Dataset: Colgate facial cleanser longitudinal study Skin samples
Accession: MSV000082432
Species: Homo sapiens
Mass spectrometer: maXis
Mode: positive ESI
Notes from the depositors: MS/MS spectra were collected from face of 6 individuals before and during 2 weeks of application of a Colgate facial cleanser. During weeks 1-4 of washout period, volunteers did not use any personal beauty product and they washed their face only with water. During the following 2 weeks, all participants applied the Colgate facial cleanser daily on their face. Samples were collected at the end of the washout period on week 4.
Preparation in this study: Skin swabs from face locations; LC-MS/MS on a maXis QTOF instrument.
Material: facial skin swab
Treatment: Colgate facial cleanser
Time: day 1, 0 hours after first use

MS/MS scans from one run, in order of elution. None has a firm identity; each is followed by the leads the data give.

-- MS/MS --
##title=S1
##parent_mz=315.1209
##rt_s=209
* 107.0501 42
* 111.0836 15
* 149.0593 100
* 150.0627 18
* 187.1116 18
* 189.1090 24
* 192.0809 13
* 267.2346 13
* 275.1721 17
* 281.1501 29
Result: Ion formula probably C18H19O5+. Much of the strong signal is not assigned to this ion.

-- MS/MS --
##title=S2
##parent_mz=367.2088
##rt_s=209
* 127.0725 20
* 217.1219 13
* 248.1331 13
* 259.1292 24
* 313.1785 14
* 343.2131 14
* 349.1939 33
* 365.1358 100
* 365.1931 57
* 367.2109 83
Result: Ion formula probably C18H32NaO6+. This scan alone may not settle the call.

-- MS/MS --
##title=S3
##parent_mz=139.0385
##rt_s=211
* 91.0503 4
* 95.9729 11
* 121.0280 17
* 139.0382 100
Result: Likely formula C7H6O3 ([M+H]+, ion C7H7O3+).
Ranked candidates for C7H6O3 [M+H]+: 37% Salicylic acid, O=C(O)c1ccccc1O; 6% 2-ethenyl-3-(oxomethylidene)cyclopropane-1-carboxylic acid, C=CC1C(=C=O)C1C(=O)O; 57% something else
Peak assignments: 139.0382 precursor; 121.0280 C7H5O2+ (H2O lost)
